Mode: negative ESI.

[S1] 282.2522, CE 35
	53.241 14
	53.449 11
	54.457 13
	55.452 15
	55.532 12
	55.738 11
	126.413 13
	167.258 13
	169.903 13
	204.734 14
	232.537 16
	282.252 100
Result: Ion formula probably C18H33O2-. What was isolated is the M+1 isotope of that ion. RT = 1170 s

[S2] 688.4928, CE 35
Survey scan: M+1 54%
	74.953 8
	108.902 16
	116.998 7
	149.982 9
	149.989 8
	150.013 8
	156.148 7
	253.217 100 = C16H29O2-
	255.232 36 = C16H31O2-
	405.726 9
	488.918 8
	688.489 9 = C37H71NO8P- precursor
Result: Likely the lipid PE 32:1 (C37H72NO8P, [M-H]-). RT = 1243 s

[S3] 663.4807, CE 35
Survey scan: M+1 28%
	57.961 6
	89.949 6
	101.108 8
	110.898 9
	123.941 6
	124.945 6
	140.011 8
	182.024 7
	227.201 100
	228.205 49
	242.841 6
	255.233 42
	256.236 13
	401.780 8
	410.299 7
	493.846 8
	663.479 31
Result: Lipid PE 30:0 (C35H70NO8P, [M-H]-); chains and positions are not fixed. What was isolated is the M+1 isotope of that ion. RT = 1246 s

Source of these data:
Source: Vibrio cholerae
Instrument: Thermo Fusion Orbitrap
Study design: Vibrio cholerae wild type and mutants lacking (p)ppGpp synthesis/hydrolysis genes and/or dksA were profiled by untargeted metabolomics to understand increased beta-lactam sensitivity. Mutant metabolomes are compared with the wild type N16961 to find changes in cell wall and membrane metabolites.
Material: bacterial cells
Strain: N16961 background
Method: hilic neg
Sample: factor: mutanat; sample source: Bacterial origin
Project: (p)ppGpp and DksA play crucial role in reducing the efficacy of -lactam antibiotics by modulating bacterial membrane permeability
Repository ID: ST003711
